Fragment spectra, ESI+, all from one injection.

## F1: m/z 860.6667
83.086 46 "C6H11+"
85.101 145 "C6H13+"
87.044 96 "C4H7O2+"
89.060 999 "C4H9O2+"
97.101 47 "C7H13+"
107.086 42 "C8H11+"
111.117 38
117.091 77 "C6H13O2+"
131.070 39
133.086 614 "C6H13O3+"
177.112 181 "C8H17O4+"
446.451 27
447.348 34
478.542 29
697.150 32
Interpretation: [M+NH4]+ of C44H90O14; a weak lead is CCCCCCCCCCCCCCCCCCOCCOCCOCCOCCOCCOCCOCCOCCOCCOCCOCCOCCOCCO or something close to it. Likely class: Organooxygen compounds. RT 12.5 min.
Ranked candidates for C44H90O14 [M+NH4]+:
  CCCCCCCCCCCCCCCCCCOCCOCCOCCOCCOCCOCCOCCOCCOCCOCCOCCOCCOCCO, p=0.60
  none of these, p=0.40

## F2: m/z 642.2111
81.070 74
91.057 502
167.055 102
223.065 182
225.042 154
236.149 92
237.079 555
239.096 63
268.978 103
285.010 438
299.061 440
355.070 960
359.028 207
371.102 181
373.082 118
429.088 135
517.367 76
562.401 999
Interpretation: Reads as siloxane background ion. A better scan would help confirm this. RT 12.4 min.

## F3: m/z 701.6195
81.070 40 "C6H9+"
95.086 44 "C7H11+"
105.070 326 "C8H9+"
117.070 208 "C9H9+"
122.096 39
131.085 253 "C10H11+"
143.085 43 "C11H11+"
145.101 111 "C11H13+"
157.101 29
159.117 32
173.133 36
187.148 44 "C14H19+"
201.163 34
355.299 159 "C25H39O+"
367.299 56 "C26H39O+"
384.326 999 "C26H42NO+"
401.353 704 "C26H45N2O+"
665.598 640 "C44H77N2O2+ (2 H2O lost)"
Interpretation: [M+H]+ of C44H80N2O4; a weak lead is CCCCCCC(O)CCCCCCCCCCC(=O)NCc1cccc(CNC(=O)CCCCCCCCCCC(O)CCCCCC)c1 or something close to it. Likely class: Fatty Acyls. RT 12.2 min.
Ranked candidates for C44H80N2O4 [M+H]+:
  CCCCCCC(O)CCCCCCCCCCC(=O)NCc1cccc(CNC(=O)CCCCCCCCCCC(O)CCCCCC)c1, p=0.53
  none of these, p=0.47

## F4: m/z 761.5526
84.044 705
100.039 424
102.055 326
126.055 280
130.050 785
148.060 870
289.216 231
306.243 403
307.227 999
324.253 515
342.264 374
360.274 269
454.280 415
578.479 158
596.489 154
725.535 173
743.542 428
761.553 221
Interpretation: Mass differences fit H2O to 743.542. Small ions: 148.060 C5H10NO4+, 130.050 C5H8NO3+, 126.055 C6H8NO2+, 102.055 C4H8NO2+, 100.039 C4H6NO2+, 84.044 C4H6NO+. RT 12.2 min.

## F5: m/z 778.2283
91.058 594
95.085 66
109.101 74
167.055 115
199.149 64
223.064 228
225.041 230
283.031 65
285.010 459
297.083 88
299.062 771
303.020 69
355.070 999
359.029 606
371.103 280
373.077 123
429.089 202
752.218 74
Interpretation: Reads as siloxane background ion. RT 12.1 min.

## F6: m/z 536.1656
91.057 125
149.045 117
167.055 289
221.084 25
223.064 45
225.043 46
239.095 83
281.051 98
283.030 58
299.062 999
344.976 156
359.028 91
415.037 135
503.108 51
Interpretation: Reads as siloxane background ion. RT 12.1 min.

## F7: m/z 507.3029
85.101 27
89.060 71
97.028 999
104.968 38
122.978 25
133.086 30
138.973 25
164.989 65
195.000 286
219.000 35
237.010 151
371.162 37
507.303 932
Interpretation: Small ions: 97.028 C5H5O2+, 89.060 C4H9O2+. Formula candidates: C22H43N4O9+ (75% of fragment height). RT 12.4 min.

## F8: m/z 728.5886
81.070 66 "C6H9+"
83.086 66 "C6H11+"
85.101 169 "C6H13+"
87.044 60 "C4H7O2+"
89.060 999
95.085 106 "C7H11+"
97.101 104 "C7H13+"
109.101 50 "C8H13+"
111.117 50 "C8H15+"
117.091 130 "C6H13O2+"
133.086 574
135.116 56 "C10H15+"
149.096 42 "C10H13O+"
177.112 194
341.341 83 "C22H45O2+"
455.364 54
576.394 42
711.559 59
Interpretation: [M+NH4]+ of C38H78O11; a weak lead is CCCCCCCCCCCCCCCCCCOCCOCCOCCOCCOCCOCCOCCOCCOCCOCCO or something close to it. Likely class: Organooxygen compounds. RT 12.6 min.
Ranked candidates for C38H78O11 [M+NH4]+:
  CCCCCCCCCCCCCCCCCCOCCOCCOCCOCCOCCOCCOCCOCCOCCOCCO, p=0.51
  none of these, p=0.49

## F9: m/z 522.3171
87.044 20
95.085 22
135.117 20
281.039 298
337.102 469 "C17H22O3PS+"
393.165 999 "C21H30O3PS+"
449.227 540 "C25H38O3PS+ (C4H11N lost)"
505.290 231 "C29H46O3PS+ (NH3 lost)"
Interpretation: Best ion formula, uncertain: C29H49NO3PS+. Another ion of the same compound would help confirm this. RT 12.3 min.

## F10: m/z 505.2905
81.070 75 "C6H9+"
85.101 85 "C6H13+"
89.060 351
93.070 87 "C7H9+"
95.086 69 "C7H11+"
105.070 67 "C8H9+"
107.086 67 "C8H11+"
109.101 76 "C8H13+"
121.101 110
133.086 243
161.133 77 "C12H17+"
165.127 68
179.143 170
281.039 406 "C13H14O3PS+"
337.102 566 "C17H22O3PS+"
393.164 999 "C21H30O3PS+"
408.340 393
449.225 265
Interpretation: Best ion formula, uncertain: C29H46O3PS+. A better scan would help confirm this. RT 12.3 min.
Ranked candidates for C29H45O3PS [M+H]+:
  CSP(=O)(Oc1ccc(C(C)(C)C)cc1C(C)(C)C)Oc1ccc(C(C)(C)C)cc1C(C)(C)C (in silico), p=0.10
  none of these, p=0.90

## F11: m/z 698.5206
81.070 189 "C6H9+"
83.086 158 "C6H11+"
93.070 156 "C7H9+"
95.085 238 "C7H11+"
97.101 227 "C7H13+"
107.086 220 "C8H11+"
109.101 519 "C8H13+"
119.085 152 "C9H11+"
121.101 138
125.096 350 "C8H13O+"
173.117 123 "C9H17O3+"
189.112 325 "C9H17O4+"
227.128 999 "C12H19O4+"
399.237 627 "C21H35O7+"
491.371 185
493.388 485 "C30H53O5+"
509.384 349 "C30H53O6+"
663.480 373
Interpretation: Best ion formula, uncertain: C39H72NO9+. RT 12.1 min.

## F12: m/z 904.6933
81.070 29
83.086 65 "C6H11+"
85.101 153 "C6H13+"
87.044 152 "C4H7O2+"
89.060 999 "C4H9O2+"
95.085 32
97.101 69 "C7H13+"
111.117 40
117.091 125 "C6H13O2+"
131.070 61 "C6H11O3+"
133.086 516 "C6H13O3+"
177.112 158 "C8H17O4+"
221.138 41 "C10H21O5+"
341.341 43 "C22H45O2+"
385.368 28
562.797 28
605.548 27
749.911 29
Interpretation: Likely formula C46H94O15 ([M+NH4]+, ion C46H98NO15+). Likely class: Organooxygen compounds. RT 12.5 min.
Ranked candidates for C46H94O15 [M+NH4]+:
  CCCCCCCCCCCCCCCCCCOCCOCCOCCOCCOCCOCCOCCOCCOCCOCCOCCOCCOCCOCCO, p=0.48
  none of these, p=0.52

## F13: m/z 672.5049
81.070 167 "C6H9+"
83.086 137 "C6H11+"
95.085 178 "C7H11+"
97.101 327 "C7H13+"
107.086 148 "C8H11+"
109.101 459 "C8H13+"
119.085 95 "C9H11+"
125.096 562 "C8H13O+"
135.080 91 "C9H11O+"
171.102 82 "C9H15O3+"
173.117 117 "C9H17O3+"
189.112 460 "C9H17O4+"
227.128 999 "C12H19O4+"
381.228 204
399.238 577 "C21H35O7+"
467.373 487 "C28H51O5+"
483.368 490 "C28H51O6+"
637.467 296 "C37H65O8+ (H2O + NH3 lost)"
Interpretation: Best ion formula, uncertain: C37H70NO9+. RT 12.1 min.

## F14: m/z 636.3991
85.101 158 "C6H13+"
87.044 50 "C4H7O2+"
89.060 999 "C4H9O2+"
93.070 40
95.085 45 "C7H11+"
97.101 39
99.117 35
107.085 45 "C8H11+"
117.091 88 "C6H13O2+"
119.086 41 "C9H11+"
133.086 530 "C6H13O3+"
177.112 198 "C8H17O4+"
221.138 34
257.247 125 "C16H33O2+"
301.274 73 "C18H37O3+"
371.228 84 "C16H35O9+"
539.415 440 "C28H59O9+ (H3NO3S lost)"
556.442 226
Interpretation: [M+NH4]+ of C28H58O12S; probably CCCCCCCCCCCCOCCOCCOCCOCCOCCOCCOCCOCCOS(=O)(=O)O or a near isomer. Likely class: Organic sulfuric acids and derivatives. RT 12.1 min.
Ranked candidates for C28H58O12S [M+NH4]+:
  CCCCCCCCCCCCOCCOCCOCCOCCOCCOCCOCCOCCOS(=O)(=O)O, p=0.71
  none of these, p=0.29

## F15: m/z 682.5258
81.070 115 "C6H9+"
83.086 85 "C6H11+"
93.070 49 "C7H9+"
95.085 147 "C7H11+"
97.101 47 "C7H13+"
107.085 34
109.101 816 "C8H13+"
111.080 34
111.117 28
119.086 62 "C9H11+"
121.101 66
135.117 51 "C10H15+"
137.096 45 "C9H13O+"
155.107 90 "C9H15O2+"
173.117 296 "C9H17O3+"
265.253 57 "C18H33O+"
383.243 687 "C21H35O6+"
493.388 999 "C30H53O5+"
Interpretation: Best ion formula, uncertain: C39H72NO8+. RT 12.6 min.

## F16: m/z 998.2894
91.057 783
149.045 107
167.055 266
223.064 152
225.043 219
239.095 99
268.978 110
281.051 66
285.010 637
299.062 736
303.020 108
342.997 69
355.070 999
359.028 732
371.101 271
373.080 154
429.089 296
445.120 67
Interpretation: Reads as siloxane background ion. RT 12.4 min.

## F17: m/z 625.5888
78.967 59
81.070 96 "C6H9+"
93.070 59 "C7H9+"
95.086 94 "C7H11+"
104.946 63
106.073 60
107.085 97 "C8H11+"
109.101 76 "C8H13+"
119.085 67 "C9H11+"
121.101 73
122.957 218
123.118 59 "C9H15+"
133.101 81 "C10H13+"
180.962 243
307.311 356 "C20H39N2+"
308.294 999 "C20H38NO+"
325.321 392 "C20H41N2O+"
589.567 405 "C38H73N2O2+ (2 H2O lost)"
Interpretation: [M+H]+ of C38H76N2O4; a weak lead is CCCCCCC(O)CCCCCCCCCCC(=O)NCCNC(=O)CCCCCCCCCCC(O)CCCCCC or something close to it. Likely class: Fatty Acyls. RT 12.3 min.
Ranked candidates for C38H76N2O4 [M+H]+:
  CCCCCCC(O)CCCCCCCCCCC(=O)NCCNC(=O)CCCCCCCCCCC(O)CCCCCC, p=0.50
  none of these, p=0.50

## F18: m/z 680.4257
85.101 173 "C6H13+"
87.044 74 "C4H7O2+"
89.060 999 "C4H9O2+"
95.085 52 "C7H11+"
117.091 96 "C6H13O2+"
133.086 506 "C6H13O3+"
177.112 170 "C8H17O4+"
257.248 115 "C16H33O2+"
301.274 63 "C18H37O3+"
383.141 68
415.253 55 "C18H39O10+"
439.204 111
495.266 242
551.328 105
583.442 290 "C30H63O10+ (H3NO3S lost)"
600.467 220
607.391 112
663.450 64
Interpretation: [M+NH4]+ of C30H62O13S; a weak lead is CCCCCCCCCCCCOCCOCCOCCOCCOCCOCCOCCOCCOCCOS(=O)(=O)O or something close to it. Likely class: Organic sulfuric acids and derivatives. RT 12.1 min.
Ranked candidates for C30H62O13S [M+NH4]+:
  CCCCCCCCCCCCOCCOCCOCCOCCOCCOCCOCCOCCOCCOS(=O)(=O)O, p=0.57
  none of these, p=0.43

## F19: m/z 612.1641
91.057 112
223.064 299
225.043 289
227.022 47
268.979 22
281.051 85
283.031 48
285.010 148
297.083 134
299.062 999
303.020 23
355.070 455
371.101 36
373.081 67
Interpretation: Reads as siloxane background ion. RT 12.4 min.

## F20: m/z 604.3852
87.044 327 "C4H7O2+"
107.086 41 "C8H11+"
109.101 32
121.065 179 "C8H9O+"
133.101 33
163.075 120 "C10H11O2+"
165.127 33
175.148 33
177.127 999 "C12H17O+"
207.102 493 "C12H15O3+"
219.138 92 "C14H19O2+"
263.164 540 "C16H23O3+"
399.154 50
475.235 30
533.262 29
551.274 37
569.283 86
572.417 35
Interpretation: [M+NH4]+ of C34H50O8; probably Cc1cc(CCC(=O)OCCOCCOCCOC(=O)CCc2cc(C)c(O)c(C(C)(C)C)c2)cc(C(C)(C)C)c1O or a near isomer. Likely class: Benzene and substituted derivatives. RT 12.3 min.
Ranked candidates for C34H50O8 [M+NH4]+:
  Cc1cc(CCC(=O)OCCOCCOCCOC(=O)CCc2cc(C)c(O)c(C(C)(C)C)c2)cc(C(C)(C)C)c1O, p=0.48
  CCCCc1cc(CCC(=O)OCCOCCOCCOC(=O)CCc2cc(C)c(O)c(CCCC)c2)cc(C)c1O, p=0.05
  none of these, p=0.47

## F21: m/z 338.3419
81.070 332 "C6H9+"
83.086 564 "C6H11+"
85.101 154 "C6H13+"
95.086 378 "C7H11+"
97.065 142 "C6H9O+"
97.101 546 "C7H13+"
100.076 161 "C5H10NO+"
107.086 139 "C8H11+"
109.101 258 "C8H13+"
111.080 158 "C7H11O+"
111.117 265 "C8H15+"
114.091 183 "C6H12NO+"
121.101 240
135.117 290 "C10H15+"
149.132 204 "C11H17+"
303.305 341 "C22H39+ (H2O + NH3 lost)"
321.315 419 "C22H41O+ (NH3 lost)"
338.342 999 "precursor"
Interpretation: Likely formula C22H43NO ([M+H]+, ion C22H44NO+). Likely class: Fatty Acyls. RT 12.5 min.

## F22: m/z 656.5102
81.070 106 "C6H9+"
83.086 83 "C6H11+"
85.101 61 "C6H13+"
91.054 35
93.070 40
95.086 128 "C7H11+"
97.101 31
109.101 999 "C8H13+"
111.080 33
119.085 93 "C9H11+"
123.117 28
137.096 76 "C9H13O+"
155.107 155 "C9H15O2+"
173.117 324 "C9H17O3+"
239.237 47 "C16H31O+"
383.243 848 "C21H35O6+"
467.373 902 "C28H51O5+"
656.511 59 "precursor"
Interpretation: Best ion formula, uncertain: C37H70NO8+. RT 12.5 min.

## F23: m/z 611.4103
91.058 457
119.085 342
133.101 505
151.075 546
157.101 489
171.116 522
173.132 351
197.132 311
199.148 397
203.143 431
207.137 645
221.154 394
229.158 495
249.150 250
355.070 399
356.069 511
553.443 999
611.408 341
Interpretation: Small ions: 157.101 C12H13+, 133.101 C10H13+, 119.085 C9H11+. RT 12.2 min.

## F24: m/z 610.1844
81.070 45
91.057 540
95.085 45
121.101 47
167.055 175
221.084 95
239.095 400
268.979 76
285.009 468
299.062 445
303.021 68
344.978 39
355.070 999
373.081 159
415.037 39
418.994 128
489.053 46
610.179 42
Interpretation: Reads as siloxane background ion. RT 12.2 min.

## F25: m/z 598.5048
81.070 67 "C6H9+"
83.085 67 "C6H11+"
90.055 999 "C3H8NO2+"
93.070 49 "C7H9+"
95.086 79 "C7H11+"
97.101 53 "C7H13+"
107.085 39
109.101 58 "C8H13+"
121.101 85
135.117 82 "C10H15+"
149.133 41 "C11H17+"
299.258 86 "C18H35O3+"
312.254 42 "C18H34NO3+"
326.270 82 "C19H36NO3+"
340.284 330 "C20H38NO3+"
358.294 93 "C20H40NO4+"
518.374 359
598.506 56 "precursor"
Interpretation: Likely formula C35H67NO6 ([M+H]+, ion C35H68NO6+). Likely class: Carboxylic acids and derivatives. RT 12.4 min.

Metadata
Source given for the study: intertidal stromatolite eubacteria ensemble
Instrument: Q Exactive
Site: S10
Method: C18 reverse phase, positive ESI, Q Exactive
Setting: stromatolite barrage pool
Material: pool water (dissolved organic matter)
Study: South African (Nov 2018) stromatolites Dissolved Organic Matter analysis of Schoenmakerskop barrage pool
